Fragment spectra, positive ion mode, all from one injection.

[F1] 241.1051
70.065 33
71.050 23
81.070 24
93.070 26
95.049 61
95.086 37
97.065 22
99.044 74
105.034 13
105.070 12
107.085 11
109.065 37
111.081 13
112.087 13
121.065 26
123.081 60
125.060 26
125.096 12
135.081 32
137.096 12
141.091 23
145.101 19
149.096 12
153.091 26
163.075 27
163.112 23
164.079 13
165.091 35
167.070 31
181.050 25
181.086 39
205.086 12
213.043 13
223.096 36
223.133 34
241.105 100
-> Neutral losses: H2O to 223.096. By mass alone: 112.087 C5H10N3+, 107.085 C8H11+, 105.070 C8H9+, 95.086 C7H11+, 81.070 C6H9+, 71.050 C4H7O+, 70.065 C4H8N+. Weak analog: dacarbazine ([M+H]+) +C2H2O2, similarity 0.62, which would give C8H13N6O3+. tR 65 s.

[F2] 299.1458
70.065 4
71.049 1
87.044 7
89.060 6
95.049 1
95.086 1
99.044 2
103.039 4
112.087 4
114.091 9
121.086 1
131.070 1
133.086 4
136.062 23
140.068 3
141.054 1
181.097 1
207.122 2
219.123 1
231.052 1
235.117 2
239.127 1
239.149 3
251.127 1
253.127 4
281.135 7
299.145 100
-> Neutral losses: H2O to 281.135. By mass alone: 112.087 C5H10N3+, 103.039 C4H7O3+, 89.060 C4H9O2+, 87.044 C4H7O2+, 70.065 C4H8N+. Tentative formulas, best first: C11H19N6O4+ (score 0.22, explains 82%). tR 62 s.

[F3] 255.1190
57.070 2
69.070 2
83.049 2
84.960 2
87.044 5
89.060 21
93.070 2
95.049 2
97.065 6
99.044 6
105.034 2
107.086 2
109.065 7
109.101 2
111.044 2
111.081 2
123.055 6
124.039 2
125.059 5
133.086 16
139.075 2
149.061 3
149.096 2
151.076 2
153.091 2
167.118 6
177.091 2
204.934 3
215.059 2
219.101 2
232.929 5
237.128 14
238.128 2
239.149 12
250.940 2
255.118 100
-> By mass alone: 109.101 C8H13+, 93.070 C7H9+, 89.060 C4H9O2+, 87.044 C4H7O2+, 83.049 C5H7O+, 69.070 C5H9+, 57.070 C4H9+. tR 64 s.

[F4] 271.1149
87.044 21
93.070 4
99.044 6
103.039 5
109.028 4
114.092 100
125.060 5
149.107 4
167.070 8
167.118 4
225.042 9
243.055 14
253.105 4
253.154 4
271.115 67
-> Ion formula probably C11H20NaO6+. This scan alone may not settle the call. tR 64 s.

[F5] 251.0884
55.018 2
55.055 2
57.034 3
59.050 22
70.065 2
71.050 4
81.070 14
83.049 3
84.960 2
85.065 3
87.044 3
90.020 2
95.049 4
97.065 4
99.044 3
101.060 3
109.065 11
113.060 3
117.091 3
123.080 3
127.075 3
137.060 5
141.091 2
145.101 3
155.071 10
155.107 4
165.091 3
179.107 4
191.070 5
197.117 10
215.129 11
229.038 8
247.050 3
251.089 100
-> Ion formula probably C11H16NaO5+. tR 64 s.
Annotated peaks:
  m/z 55.018 C3H3O+ (C8H13NaO4 lost)
  m/z 55.055 C4H7+ (C7H9NaO5 lost)
  m/z 57.034 C3H5O+ (C8H11NaO4 lost)
  m/z 59.050 C3H7O+ (C8H9NaO4 lost)
  m/z 71.050 C4H7O+ (C7H9NaO4 lost)
  m/z 81.070 C6H9+ (C5H7NaO5 lost)
  m/z 83.049 C5H7O+ (C6H9NaO4 lost)
  m/z 85.065 C5H9O+ (C6H7NaO4 lost)
  m/z 87.044 C4H7O2+ (C7H9NaO3 lost)
  m/z 95.049 C6H7O+ (C5H9NaO4 lost)
  m/z 97.065 C6H9O+ (C5H7NaO4 lost)
  m/z 99.044 C5H7O2+ (C6H9NaO3 lost)
  m/z 101.060 C5H9O2+ (C6H7NaO3 lost)
  m/z 109.065 C7H9O+ (C4H7NaO4 lost)
  m/z 113.060 C6H9O2+ (C5H7NaO3 lost)
  m/z 117.091 C6H13O2+ (C5H3NaO3 lost)
  m/z 127.075 C7H11O2+ (C4H5NaO3 lost)
  m/z 137.060 C8H9O2+ (C3H7NaO3 lost)
  m/z 141.091 C8H13O2+ (C3H3NaO3 lost)
  m/z 155.071 C8H11O3+ (C3H5NaO2 lost)
  m/z 155.107 C9H15O2+ (C2HNaO3 lost)
  m/z 165.091 C10H13O2+ (CH3NaO3 lost)
  m/z 191.070 C11H11O3+ (H5NaO2 lost)
  m/z 251.089 precursor

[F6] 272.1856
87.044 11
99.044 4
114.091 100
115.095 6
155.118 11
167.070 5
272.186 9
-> Likely formula C14H25NO4 ([M+H]+, ion C14H26NO4+). This scan alone may not settle the call. tR 63 s.
Annotated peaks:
  m/z 87.044 C4H7O2+ (C10H19NO2 lost)
  m/z 99.044 C5H7O2+ (C9H19NO2 lost)
  m/z 114.091 C6H12NO+ (C8H14O3 lost)
  m/z 272.186 precursor

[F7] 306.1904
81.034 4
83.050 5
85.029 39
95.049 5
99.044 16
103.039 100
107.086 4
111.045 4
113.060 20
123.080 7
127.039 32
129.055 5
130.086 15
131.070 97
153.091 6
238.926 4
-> Ion formula probably C14H28NO6+. tR 64 s.
Annotated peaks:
  m/z 81.034 C5H5O+
  m/z 83.050 C5H7O+
  m/z 85.029 C4H5O2+
  m/z 95.049 C6H7O+
  m/z 99.044 C5H7O2+
  m/z 103.039 C4H7O3+
  m/z 107.086 C8H11+ (C6H17NO6 lost)
  m/z 111.045 C6H7O2+ (C8H21NO4 lost)
  m/z 113.060 C6H9O2+ (C8H19NO4 lost)
  m/z 127.039 C6H7O3+ (C8H21NO3 lost)
  m/z 129.055 C6H9O3+ (C8H19NO3 lost)
  m/z 131.070 C6H11O3+ (C8H17NO3 lost)
  m/z 153.091 C9H13O2+ (C5H15NO4 lost)

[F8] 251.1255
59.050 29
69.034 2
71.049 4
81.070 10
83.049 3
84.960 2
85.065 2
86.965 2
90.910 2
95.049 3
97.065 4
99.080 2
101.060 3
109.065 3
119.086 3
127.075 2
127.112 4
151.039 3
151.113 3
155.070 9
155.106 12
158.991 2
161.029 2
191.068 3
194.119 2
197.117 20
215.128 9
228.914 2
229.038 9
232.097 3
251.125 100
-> Ion formula probably C12H20NaO4+. tR 63 s.
Annotated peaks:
  m/z 59.050 C3H7O+ (C9H13NaO3 lost)
  m/z 69.034 C4H5O+ (C8H15NaO3 lost)
  m/z 71.049 C4H7O+ (C8H13NaO3 lost)
  m/z 81.070 C6H9+ (C6H11NaO4 lost)
  m/z 83.049 C5H7O+ (C7H13NaO3 lost)
  m/z 85.065 C5H9O+ (C7H11NaO3 lost)
  m/z 95.049 C6H7O+ (C6H13NaO3 lost)
  m/z 97.065 C6H9O+ (C6H11NaO3 lost)
  m/z 99.080 C6H11O+ (C6H9NaO3 lost)
  m/z 101.060 C5H9O2+ (C7H11NaO2 lost)
  m/z 109.065 C7H9O+ (C5H11NaO3 lost)
  m/z 119.086 C9H11+ (C3H9NaO4 lost)
  m/z 127.075 C7H11O2+ (C5H9NaO2 lost)
  m/z 127.112 C8H15O+ (C4H5NaO3 lost)
  m/z 155.070 C8H11O3+ (C4H9NaO lost)
  m/z 155.106 C9H15O2+ (C3H5NaO2 lost)
  m/z 191.068 C9H12NaO3+ (C3H8O lost)
  m/z 197.117 C11H17O3+ (CH3NaO lost)
  m/z 215.128 C11H19O4+ (CHNa lost)
  m/z 251.125 precursor

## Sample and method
Sample origin: Homo sapiens
MS platform: Q Exactive
Study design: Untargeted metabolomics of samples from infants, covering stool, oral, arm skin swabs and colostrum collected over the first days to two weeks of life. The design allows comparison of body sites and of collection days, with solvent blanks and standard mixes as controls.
Run details: time: day 9; method: C18 reverse phase, positive ESI, Q Exactive; material: oral cavity swab; extract: ethanol-water (9:1)
Keywords: SEED, untargeted metabolomics, fecal
